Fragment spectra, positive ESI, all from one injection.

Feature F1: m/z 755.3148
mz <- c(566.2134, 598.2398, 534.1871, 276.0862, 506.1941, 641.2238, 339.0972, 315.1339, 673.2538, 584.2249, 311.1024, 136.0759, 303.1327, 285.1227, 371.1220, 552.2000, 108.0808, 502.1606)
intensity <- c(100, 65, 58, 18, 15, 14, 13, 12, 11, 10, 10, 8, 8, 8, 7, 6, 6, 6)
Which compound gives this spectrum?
By mass alone: 136.0759 C8H10NO+, 108.0808 C7H10N+. Observed at 3.1 min.

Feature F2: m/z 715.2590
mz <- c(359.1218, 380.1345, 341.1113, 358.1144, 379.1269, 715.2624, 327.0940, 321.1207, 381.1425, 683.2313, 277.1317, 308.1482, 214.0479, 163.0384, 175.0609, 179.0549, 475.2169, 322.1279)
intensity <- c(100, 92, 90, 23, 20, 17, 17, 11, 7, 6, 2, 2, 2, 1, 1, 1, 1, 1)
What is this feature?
Best ion formula, uncertain: C35H40N4NaO11+. Observed at 2.8 min.
Peak assignments: m/z 715.2624 C35H40N4NaO11+ precursor; m/z 683.2313 C34H36N4NaO10+ loss of CH4O; m/z 381.1425 C19H22N2NaO5+; m/z 380.1345 C18H22NO8+; m/z 379.1269 C19H20N2NaO5+; m/z 359.1218 C16H20N2NaO6+; m/z 358.1144 C15H20NO9+; m/z 341.1113 C16H18N2NaO5+; m/z 327.0940 C12H15N4O7+

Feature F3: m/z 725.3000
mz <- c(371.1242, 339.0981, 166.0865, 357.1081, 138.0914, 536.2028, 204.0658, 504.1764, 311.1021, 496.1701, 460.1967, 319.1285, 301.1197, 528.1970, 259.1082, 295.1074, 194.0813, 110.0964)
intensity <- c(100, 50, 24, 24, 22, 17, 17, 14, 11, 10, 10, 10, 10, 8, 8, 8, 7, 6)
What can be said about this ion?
By mass alone: 138.0914 C8H12NO+, 110.0964 C7H12N+. Observed at 2.8 min.

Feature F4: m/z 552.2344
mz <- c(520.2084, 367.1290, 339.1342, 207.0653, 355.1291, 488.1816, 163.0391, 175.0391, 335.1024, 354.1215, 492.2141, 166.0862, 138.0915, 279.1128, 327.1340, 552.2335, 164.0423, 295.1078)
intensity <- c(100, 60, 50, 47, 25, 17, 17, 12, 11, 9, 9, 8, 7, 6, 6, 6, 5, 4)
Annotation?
Likely formula C29H33N3O8 ([M+H]+, ion C29H34N3O8+). Observed at 3.0 min.
Peak assignments: m/z 552.2335 C29H34N3O8+ precursor; m/z 520.2084 C28H30N3O7+ loss of CH4O; m/z 492.2141 C27H30N3O6+ loss of C2H4O2; m/z 488.1816 C27H26N3O6+ loss of C2H8O2; m/z 367.1290 C20H19N2O5+; m/z 355.1291 C19H19N2O5+; m/z 339.1342 C19H19N2O4+; m/z 335.1024 C19H15N2O4+; m/z 327.1340 C18H19N2O4+; m/z 279.1128 C17H15N2O2+; m/z 207.0653 C11H11O4+; m/z 175.0391 C10H7O3+; m/z 166.0862 C9H12NO2+; m/z 163.0391 C9H7O3+; m/z 138.0915 C8H12NO+

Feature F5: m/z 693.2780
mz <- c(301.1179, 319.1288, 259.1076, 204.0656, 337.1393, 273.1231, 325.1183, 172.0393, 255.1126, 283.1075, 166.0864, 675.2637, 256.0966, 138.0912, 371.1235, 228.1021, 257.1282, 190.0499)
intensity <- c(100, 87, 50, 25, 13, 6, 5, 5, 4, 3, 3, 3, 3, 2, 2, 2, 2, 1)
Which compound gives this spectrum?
Best ion formula, uncertain: C35H41N4O11+. Observed at 2.7 min.
Peak assignments: m/z 337.1393 C16H21N2O6+; m/z 325.1183 C18H17N2O4+; m/z 319.1288 C16H19N2O5+; m/z 301.1179 C16H17N2O4+; m/z 273.1231 C15H17N2O3+; m/z 259.1076 C14H15N2O3+; m/z 255.1126 C15H15N2O2+; m/z 204.0656 C11H10NO3+; m/z 172.0393 C10H6NO2+

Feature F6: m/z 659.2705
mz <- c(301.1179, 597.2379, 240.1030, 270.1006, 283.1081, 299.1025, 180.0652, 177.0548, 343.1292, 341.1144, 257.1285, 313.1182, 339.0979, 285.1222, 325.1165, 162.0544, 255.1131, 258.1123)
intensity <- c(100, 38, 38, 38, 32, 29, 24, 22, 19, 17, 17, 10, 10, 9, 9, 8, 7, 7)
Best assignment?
Best ion formula, uncertain: C35H39N4O9+. This ion alone may not settle the call. Observed at 3.1 min.
Peak assignments: m/z 343.1292 C18H19N2O5+; m/z 341.1144 C18H17N2O5+; m/z 339.0979 C18H15N2O5+; m/z 313.1182 C17H17N2O4+; m/z 301.1179 C16H17N2O4+; m/z 299.1025 C16H15N2O4+; m/z 283.1081 C16H15N2O3+; m/z 270.1006 C15H14N2O3+•; m/z 258.1123 C15H16NO3+; m/z 257.1285 C15H17N2O2+; m/z 255.1131 C15H15N2O2+; m/z 240.1030 C15H14NO2+; m/z 180.0652 C9H10NO3+; m/z 177.0548 C10H9O3+; m/z 162.0544 C9H8NO2+

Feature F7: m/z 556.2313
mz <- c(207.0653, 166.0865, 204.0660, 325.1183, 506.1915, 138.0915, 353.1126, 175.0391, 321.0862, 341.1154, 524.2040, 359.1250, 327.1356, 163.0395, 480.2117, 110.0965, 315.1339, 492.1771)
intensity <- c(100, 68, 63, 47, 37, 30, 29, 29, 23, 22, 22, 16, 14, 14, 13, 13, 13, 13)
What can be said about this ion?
Best ion formula, uncertain: C28H34N3O9+. Observed at 2.7 min.
Peak assignments: m/z 524.2040 C27H30N3O8+ loss of CH4O; m/z 506.1915 C27H28N3O7+ loss of CH6O2; m/z 492.1771 C26H26N3O7+ loss of C2H8O2; m/z 480.2117 C26H30N3O6+ loss of C2H4O3; m/z 359.1250 C18H19N2O6+; m/z 353.1126 C19H17N2O5+; m/z 327.1356 C21H17N3O+•; m/z 325.1183 C18H17N2O4+; m/z 321.0862 C18H13N2O4+; m/z 315.1339 C17H19N2O4+; m/z 207.0653 C11H11O4+; m/z 204.0660 C11H10NO3+; m/z 175.0391 C10H7O3+; m/z 166.0865 C9H12NO2+; m/z 163.0395 C9H7O3+; m/z 138.0915 C8H12NO+; m/z 110.0965 C7H12N+

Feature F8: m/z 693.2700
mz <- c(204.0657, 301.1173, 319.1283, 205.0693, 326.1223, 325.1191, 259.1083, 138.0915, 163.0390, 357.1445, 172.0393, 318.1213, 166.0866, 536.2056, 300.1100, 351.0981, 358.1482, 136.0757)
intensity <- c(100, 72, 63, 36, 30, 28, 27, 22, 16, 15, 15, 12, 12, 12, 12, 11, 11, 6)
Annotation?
By mass alone: 166.0866 C9H12NO2+, 138.0915 C8H12NO+, 136.0757 C8H10NO+. Observed at 2.9 min.

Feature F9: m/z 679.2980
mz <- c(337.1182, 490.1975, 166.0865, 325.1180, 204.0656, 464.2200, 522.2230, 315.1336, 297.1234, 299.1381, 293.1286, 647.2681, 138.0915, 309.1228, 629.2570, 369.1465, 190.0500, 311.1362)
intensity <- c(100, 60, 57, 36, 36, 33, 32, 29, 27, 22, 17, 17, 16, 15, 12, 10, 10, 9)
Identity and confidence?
[M+H]+ of C35H42N4O10; best candidate, uncertain: Hv-NCC-1, COC(=O)C1C(=O)c2c([nH]c(Cc3[nH]c(C=O)c(C)c3CCO)c2C)C1c1[nH]c(CC2NC(=O)C(C(O)CO)=C2C)c(C)c1CCC(=O)O. Observed at 3.0 min.
Peak assignments: m/z 522.2230 C28H32N3O7+; m/z 490.1975 C27H28N3O6+; m/z 369.1465 C23H19N3O2+•; m/z 337.1182 C19H17N2O4+; m/z 325.1180 C18H17N2O4+; m/z 315.1336 C17H19N2O4+; m/z 311.1362 C13H19N4O5+; m/z 309.1228 C18H17N2O3+; m/z 299.1381 C17H19N2O3+; m/z 297.1234 C17H17N2O3+; m/z 293.1286 C18H17N2O2+; m/z 204.0656 C11H10NO3+; m/z 190.0500 C10H8NO3+; m/z 166.0865 C9H12NO2+; m/z 138.0915 C8H12NO+
Possible structures for C35H42N4O10 [M+H]+ (probability): Hv-NCC-1, COC(=O)C1C(=O)c2c([nH]c(Cc3[nH]c(C=O)c(C)c3CCO)c2C)C1c1[nH]c(CC2NC(=O)C(C(O)CO)=C2C)c(C)c1CCC(=O)O 0.54; not listed 0.46

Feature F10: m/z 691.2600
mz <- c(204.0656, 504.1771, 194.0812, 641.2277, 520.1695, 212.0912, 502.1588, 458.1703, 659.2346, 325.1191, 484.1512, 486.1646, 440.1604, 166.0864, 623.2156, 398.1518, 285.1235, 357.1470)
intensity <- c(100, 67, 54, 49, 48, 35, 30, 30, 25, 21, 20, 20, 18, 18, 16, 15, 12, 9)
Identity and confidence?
Mass differences fit CH4O to 659.2346. Observed at 3.0 min.

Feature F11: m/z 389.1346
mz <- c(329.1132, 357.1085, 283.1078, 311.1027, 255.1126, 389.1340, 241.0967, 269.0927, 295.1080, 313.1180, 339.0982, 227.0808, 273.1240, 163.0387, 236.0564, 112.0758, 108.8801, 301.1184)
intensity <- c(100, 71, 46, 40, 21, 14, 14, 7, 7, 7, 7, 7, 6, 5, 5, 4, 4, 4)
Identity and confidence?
Likely formula C19H20N2O7 ([M+H]+, ion C19H21N2O7+). Observed at 2.8 min.
Peak assignments: m/z 389.1340 C19H21N2O7+ precursor; m/z 357.1085 C18H17N2O6+ loss of CH4O; m/z 339.0982 C18H15N2O5+ loss of CH6O2; m/z 329.1132 C17H17N2O5+ loss of C2H4O2; m/z 313.1180 C17H17N2O4+ loss of C2H4O3; m/z 311.1027 C17H15N2O4+ loss of C2H6O3; m/z 295.1080 C17H15N2O3+ loss of C2H6O4; m/z 283.1078 C16H15N2O3+; m/z 273.1240 C15H17N2O3+; m/z 269.0927 C15H13N2O3+; m/z 255.1126 C15H15N2O2+; m/z 241.0967 C14H13N2O2+; m/z 236.0564 C11H10NO5+; m/z 227.0808 C13H11N2O2+; m/z 163.0387 C9H7O3+; m/z 112.0758 C6H10NO+

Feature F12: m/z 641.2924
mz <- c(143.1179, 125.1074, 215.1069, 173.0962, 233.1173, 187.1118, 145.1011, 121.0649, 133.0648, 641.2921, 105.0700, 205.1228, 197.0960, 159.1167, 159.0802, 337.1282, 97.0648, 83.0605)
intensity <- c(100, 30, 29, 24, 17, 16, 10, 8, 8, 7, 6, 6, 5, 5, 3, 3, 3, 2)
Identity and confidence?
By mass alone: 145.1011 C11H13+, 143.1179 C7H15N2O+, 125.1074 C7H13N2+, 121.0649 C8H9O+, 105.0700 C8H9+. Formula candidates: C30H45N2O13+ 0.44. Observed at 3.0 min.

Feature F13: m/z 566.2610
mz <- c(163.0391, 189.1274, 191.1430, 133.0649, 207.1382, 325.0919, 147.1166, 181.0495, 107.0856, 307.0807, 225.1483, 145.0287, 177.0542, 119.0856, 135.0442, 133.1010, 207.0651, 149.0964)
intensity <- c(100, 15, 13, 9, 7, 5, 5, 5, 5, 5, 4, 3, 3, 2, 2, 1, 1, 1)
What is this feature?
Tentatively CC(=O)C=CC1=C(C)C(O)C(OC2OC(COC(=O)C=Cc3ccc(O)c(O)c3)C(O)C(O)C2O)CC1(C)C or a related isomer (C28H36O11, [M+NH4]+). Observed at 3.0 min.
Peak assignments: m/z 325.0919 C15H17O8+; m/z 307.0807 C15H15O7+; m/z 225.1483 C13H21O3+; m/z 207.1382 C13H19O2+; m/z 191.1430 C13H19O+; m/z 189.1274 C13H17O+; m/z 181.0495 C9H9O4+; m/z 163.0391 C9H7O3+; m/z 147.1166 C11H15+; m/z 133.0649 C9H9O+; m/z 107.0856 C8H11+
Possible structures for C28H36O11 [M+NH4]+ (probability): CC(=O)C=CC1=C(C)C(O)C(OC2OC(COC(=O)C=Cc3ccc(O)c(O)c3)C(O)C(O)C2O)CC1(C)C 0.27; CC1=CC(=O)CC(C)(C)C1(O)C=CC(C)OC1OC(COC(=O)C=Cc2ccc(O)c(O)c2)C(O)C(O)C1O 0.25; not listed 0.48

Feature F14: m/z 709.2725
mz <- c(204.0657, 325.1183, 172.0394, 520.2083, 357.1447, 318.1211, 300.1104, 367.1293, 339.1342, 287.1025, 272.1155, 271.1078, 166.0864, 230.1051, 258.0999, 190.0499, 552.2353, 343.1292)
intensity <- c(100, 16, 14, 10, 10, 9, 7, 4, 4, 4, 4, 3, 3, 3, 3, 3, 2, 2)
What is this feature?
Best ion formula, uncertain: C35H41N4O12+. Observed at 3.0 min.
Peak assignments: m/z 520.2083 C28H30N3O7+; m/z 367.1293 C20H19N2O5+; m/z 357.1447 C19H21N2O5+; m/z 325.1183 C18H17N2O4+; m/z 204.0657 C11H10NO3+; m/z 172.0394 C10H6NO2+
Possible structures for C35H40N4O12 [M+H]+ (probability): COC(=O)C1C(=O)c2c([nH]c(Cc3[nH]c(C=O)c(C)c3CCO)c2C)C1c1[nH]c(CC2NC(=O)C(C(O)CO)=C2C(=O)O)c(C)c1CCC(=O)O (in silico) 0.12; not listed 0.88

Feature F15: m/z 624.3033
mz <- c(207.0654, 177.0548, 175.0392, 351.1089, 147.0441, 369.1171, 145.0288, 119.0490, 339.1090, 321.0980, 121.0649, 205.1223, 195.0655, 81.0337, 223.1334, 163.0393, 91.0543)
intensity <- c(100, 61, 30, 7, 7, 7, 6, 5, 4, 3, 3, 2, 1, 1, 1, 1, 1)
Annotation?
Formula candidates: C31H46NO12+ 0.35. Observed at 2.9 min.

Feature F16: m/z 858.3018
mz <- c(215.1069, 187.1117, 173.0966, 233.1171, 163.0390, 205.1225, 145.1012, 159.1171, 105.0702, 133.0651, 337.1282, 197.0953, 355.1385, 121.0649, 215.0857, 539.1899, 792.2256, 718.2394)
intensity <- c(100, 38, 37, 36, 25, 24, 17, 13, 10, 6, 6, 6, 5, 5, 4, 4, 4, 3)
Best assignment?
Best ion formula, uncertain: C38H52NO21+. Observed at 3.1 min.
Peak assignments: m/z 355.1385 C17H23O8+; m/z 337.1282 C17H21O7+; m/z 233.1171 C14H17O3+; m/z 215.1069 C14H15O2+; m/z 205.1225 C13H17O2+; m/z 197.0953 C14H13O+; m/z 187.1117 C13H15O+; m/z 173.0966 C12H13O+; m/z 163.0390 C9H7O3+; m/z 159.1171 C12H15+; m/z 145.1012 C11H13+; m/z 133.0651 C9H9O+; m/z 121.0649 C8H9O+; m/z 105.0702 C8H9+

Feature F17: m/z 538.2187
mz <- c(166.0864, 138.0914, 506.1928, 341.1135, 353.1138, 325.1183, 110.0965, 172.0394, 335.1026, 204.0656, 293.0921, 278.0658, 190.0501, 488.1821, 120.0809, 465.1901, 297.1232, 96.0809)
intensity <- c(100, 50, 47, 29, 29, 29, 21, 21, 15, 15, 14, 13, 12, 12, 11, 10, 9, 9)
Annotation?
Likely formula C28H31N3O8 ([M+H]+, ion C28H32N3O8+). Observed at 2.8 min.
Peak assignments: m/z 506.1928 C27H28N3O7+ loss of CH4O; m/z 488.1821 C27H26N3O6+ loss of CH6O2; m/z 465.1901 C27H29O7+ loss of CH3N3O; m/z 353.1138 C19H17N2O5+; m/z 341.1135 C18H17N2O5+; m/z 335.1026 C19H15N2O4+; m/z 325.1183 C18H17N2O4+; m/z 297.1232 C17H17N2O3+; m/z 293.0921 C17H13N2O3+; m/z 278.0658 C13H12NO6+; m/z 204.0656 C11H10NO3+; m/z 190.0501 C10H8NO3+; m/z 172.0394 C10H6NO2+; m/z 166.0864 C9H12NO2+; m/z 138.0914 C8H12NO+; m/z 120.0809 C8H10N+; m/z 110.0965 C7H12N+; m/z 96.0809 C6H10N+

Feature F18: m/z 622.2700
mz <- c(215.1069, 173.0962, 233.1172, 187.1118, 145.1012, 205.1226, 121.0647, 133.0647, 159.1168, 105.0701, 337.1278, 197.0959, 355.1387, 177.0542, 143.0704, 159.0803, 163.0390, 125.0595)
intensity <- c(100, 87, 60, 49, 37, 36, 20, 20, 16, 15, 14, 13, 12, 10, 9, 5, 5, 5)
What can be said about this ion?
Best ion formula, uncertain: C27H44NO15+. Observed at 3.1 min.
Peak assignments: m/z 355.1387 C17H23O8+; m/z 337.1278 C17H21O7+; m/z 233.1172 C14H17O3+; m/z 215.1069 C14H15O2+; m/z 205.1226 C13H17O2+; m/z 197.0959 C14H13O+; m/z 187.1118 C13H15O+; m/z 177.0542 C10H9O3+; m/z 173.0962 C12H13O+; m/z 163.0390 C9H7O3+; m/z 159.1168 C12H15+; m/z 159.0803 C11H11O+; m/z 145.1012 C11H13+; m/z 143.0704 C7H11O3+; m/z 133.0647 C9H9O+; m/z 125.0595 C7H9O2+; m/z 121.0647 C8H9O+; m/z 105.0701 C8H9+

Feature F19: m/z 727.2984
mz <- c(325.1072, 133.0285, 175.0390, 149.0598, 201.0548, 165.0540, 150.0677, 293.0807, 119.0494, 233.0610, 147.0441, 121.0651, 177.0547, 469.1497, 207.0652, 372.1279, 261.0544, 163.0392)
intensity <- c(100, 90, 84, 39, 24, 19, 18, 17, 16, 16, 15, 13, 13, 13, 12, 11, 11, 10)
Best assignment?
By mass alone: 121.0651 C8H9O+. Formula candidates: C39H43N4O10+ 0.16. Observed at 2.8 min.

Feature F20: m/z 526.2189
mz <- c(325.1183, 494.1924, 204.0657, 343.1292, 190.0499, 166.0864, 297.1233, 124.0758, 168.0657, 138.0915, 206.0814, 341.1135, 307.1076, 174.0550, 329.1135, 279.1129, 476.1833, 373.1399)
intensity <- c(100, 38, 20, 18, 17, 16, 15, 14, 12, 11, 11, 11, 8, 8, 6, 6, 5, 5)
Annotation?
Likely formula C27H31N3O8 ([M+H]+, ion C27H32N3O8+). Observed at 2.7 min.
Peak assignments: m/z 494.1924 C26H28N3O7+ loss of CH4O; m/z 476.1833 C26H26N3O6+ loss of CH6O2; m/z 373.1399 C19H21N2O6+; m/z 343.1292 C18H19N2O5+; m/z 341.1135 C18H17N2O5+; m/z 329.1135 C17H17N2O5+; m/z 325.1183 C18H17N2O4+; m/z 307.1076 C18H15N2O3+; m/z 297.1233 C17H17N2O3+; m/z 279.1129 C17H15N2O2+; m/z 206.0814 C11H12NO3+; m/z 204.0657 C11H10NO3+; m/z 190.0499 C10H8NO3+; m/z 174.0550 C10H8NO2+; m/z 168.0657 C8H10NO3+; m/z 166.0864 C9H12NO2+; m/z 138.0915 C8H12NO+; m/z 124.0758 C7H10NO+

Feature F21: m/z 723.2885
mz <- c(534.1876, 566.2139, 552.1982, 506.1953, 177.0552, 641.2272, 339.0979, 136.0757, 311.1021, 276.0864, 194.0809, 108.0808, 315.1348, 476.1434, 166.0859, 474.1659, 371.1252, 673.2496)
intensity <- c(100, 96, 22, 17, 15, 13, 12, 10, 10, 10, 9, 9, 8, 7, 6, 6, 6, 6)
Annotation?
By mass alone: 136.0757 C8H10NO+, 108.0808 C7H10N+. Observed at 3.1 min.

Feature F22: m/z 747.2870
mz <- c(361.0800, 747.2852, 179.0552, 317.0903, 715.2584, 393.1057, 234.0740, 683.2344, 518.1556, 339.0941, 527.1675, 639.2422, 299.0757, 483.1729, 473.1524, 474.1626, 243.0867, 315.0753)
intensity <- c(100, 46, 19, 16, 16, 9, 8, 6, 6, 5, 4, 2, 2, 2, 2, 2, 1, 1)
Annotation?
Best ion formula, uncertain: C36H44N4NaO12+. This ion alone may not settle the call. Observed at 2.8 min.
Peak assignments: m/z 747.2852 C36H44N4NaO12+ precursor; m/z 715.2584 C35H40N4NaO11+ loss of CH4O; m/z 361.0800 C18H14N2NaO5+; m/z 317.0903 C17H14N2NaO3+; m/z 234.0740 C10H13NNaO4+; m/z 179.0552 C6H11O6+

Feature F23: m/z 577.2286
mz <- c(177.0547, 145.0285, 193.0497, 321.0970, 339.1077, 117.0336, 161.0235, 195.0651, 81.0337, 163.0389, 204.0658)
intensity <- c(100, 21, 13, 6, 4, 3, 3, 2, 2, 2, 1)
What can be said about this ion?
Best ion formula, uncertain: C29H37O12+. Observed at 3.1 min.
Peak assignments: m/z 321.0970 C16H17O7+; m/z 193.0497 C10H9O4+; m/z 177.0547 C10H9O3+; m/z 145.0285 C9H5O2+

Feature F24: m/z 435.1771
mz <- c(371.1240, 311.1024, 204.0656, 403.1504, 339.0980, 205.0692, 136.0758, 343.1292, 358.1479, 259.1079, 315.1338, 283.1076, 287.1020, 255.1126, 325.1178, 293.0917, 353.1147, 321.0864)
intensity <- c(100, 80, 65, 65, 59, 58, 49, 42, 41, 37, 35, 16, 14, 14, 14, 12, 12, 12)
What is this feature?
Likely formula C21H26N2O8 ([M+H]+, ion C21H27N2O8+). Observed at 3.0 min.
Peak assignments: m/z 403.1504 C20H23N2O7+ loss of CH4O; m/z 371.1240 C19H19N2O6+ loss of C2H8O2; m/z 353.1147 C19H17N2O5+ loss of C2H10O3; m/z 343.1292 C18H19N2O5+ loss of C3H8O3; m/z 339.0980 C18H15N2O5+ loss of C3H12O3; m/z 325.1178 C18H17N2O4+; m/z 321.0864 C18H13N2O4+; m/z 315.1338 C17H19N2O4+; m/z 287.1020 C15H15N2O4+; m/z 283.1076 C16H15N2O3+; m/z 259.1079 C14H15N2O3+; m/z 255.1126 C15H15N2O2+; m/z 204.0656 C11H10NO3+; m/z 136.0758 C8H10NO+

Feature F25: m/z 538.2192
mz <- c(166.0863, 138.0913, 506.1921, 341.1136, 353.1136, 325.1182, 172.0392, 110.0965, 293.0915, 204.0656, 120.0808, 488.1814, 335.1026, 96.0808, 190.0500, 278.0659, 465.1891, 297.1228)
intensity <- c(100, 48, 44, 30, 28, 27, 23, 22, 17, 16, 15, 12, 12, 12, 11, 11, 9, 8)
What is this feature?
Likely formula C28H31N3O8 ([M+H]+, ion C28H32N3O8+). Observed at 3.1 min.
Peak assignments: m/z 506.1921 C27H28N3O7+ loss of CH4O; m/z 488.1814 C27H26N3O6+ loss of CH6O2; m/z 353.1136 C19H17N2O5+; m/z 341.1136 C18H17N2O5+; m/z 335.1026 C19H15N2O4+; m/z 325.1182 C18H17N2O4+; m/z 297.1228 C17H17N2O3+; m/z 293.0915 C17H13N2O3+; m/z 278.0659 C13H12NO6+; m/z 204.0656 C11H10NO3+; m/z 190.0500 C10H8NO3+; m/z 172.0392 C10H6NO2+; m/z 166.0863 C9H12NO2+; m/z 138.0913 C8H12NO+; m/z 120.0808 C8H10N+; m/z 110.0965 C7H12N+; m/z 96.0808 C6H10N+

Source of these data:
Organism: Cucumis melo
Acquired on: Q Exactive
This injection: material: leaf 4; treatment: Pseudomonas 1606
Project: bacterized plants
